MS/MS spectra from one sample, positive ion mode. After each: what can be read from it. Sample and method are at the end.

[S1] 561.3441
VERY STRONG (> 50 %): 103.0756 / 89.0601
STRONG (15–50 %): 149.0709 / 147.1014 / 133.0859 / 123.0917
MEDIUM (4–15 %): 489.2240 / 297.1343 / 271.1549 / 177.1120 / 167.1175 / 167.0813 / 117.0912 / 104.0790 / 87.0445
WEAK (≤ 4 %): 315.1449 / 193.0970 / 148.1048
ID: [M+H]+ of C25H52O13; best candidate, uncertain: COCCOCCOCCOCCOCCOCCOCCOCCOCCOCCOCCOCCO. Likely class: Organooxygen compounds. A better scan would help confirm this. (p = 0.53). RT = 231 s.
Structure candidates for C25H52O13 [M+H]+, most likely first: 53% COCCOCCOCCOCCOCCOCCOCCOCCOCCOCCOCCOCCO; 47% not listed

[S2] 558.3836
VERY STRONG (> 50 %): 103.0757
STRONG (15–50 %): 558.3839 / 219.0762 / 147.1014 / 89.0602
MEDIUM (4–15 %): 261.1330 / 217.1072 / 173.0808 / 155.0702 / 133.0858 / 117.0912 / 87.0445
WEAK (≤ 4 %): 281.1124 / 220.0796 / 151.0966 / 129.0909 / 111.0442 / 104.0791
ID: Likely formula C26H52O11 ([M+NH4]+, ion C26H56NO11+). (p = 0.85). RT = 232 s.
Structure candidates, most likely first: 8% COCCOCCOCCOCCOCCOCCOCCOCCOCCCCC(=O)OC(C)(C)C as [M+NH4]+ (in silico); 7% CCCNCCOCCOCCOCCOCCOCCOCCOCCOCCOCCOCCOC as [M+H]+; 3% COCCOCCOCCOCCOCCOCCOCCOCCOC(C)C(=O)OC(C)CC(C)C as [M+NH4]+; 82% not listed

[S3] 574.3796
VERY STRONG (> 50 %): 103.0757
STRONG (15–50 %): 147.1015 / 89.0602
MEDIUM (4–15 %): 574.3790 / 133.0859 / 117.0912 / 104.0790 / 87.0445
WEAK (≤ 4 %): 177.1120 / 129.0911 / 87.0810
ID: [M+NH4]+ of C26H52O12; best candidate, uncertain: C=CCOCCOCCOCCOCCOCCOCCOCCOCCOCCOCCOCCOC. Likely class: Organooxygen compounds. (p = 0.50). RT = 232 s.
Structure candidates for C26H52O12 [M+NH4]+, most likely first: 50% C=CCOCCOCCOCCOCCOCCOCCOCCOCCOCCOCCOCCOC; 6% COCCOCCOCCOCCOCCOCCOCCOCCOCCOCCOC1CCCCO1; 5% COCCOCCOCCOCCOCCOCCOCCOCCOCCOCCC(=O)OC(C)(C)C; 39% not listed

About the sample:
Source: Homo sapiens
Instrument: Q Exactive
Preparation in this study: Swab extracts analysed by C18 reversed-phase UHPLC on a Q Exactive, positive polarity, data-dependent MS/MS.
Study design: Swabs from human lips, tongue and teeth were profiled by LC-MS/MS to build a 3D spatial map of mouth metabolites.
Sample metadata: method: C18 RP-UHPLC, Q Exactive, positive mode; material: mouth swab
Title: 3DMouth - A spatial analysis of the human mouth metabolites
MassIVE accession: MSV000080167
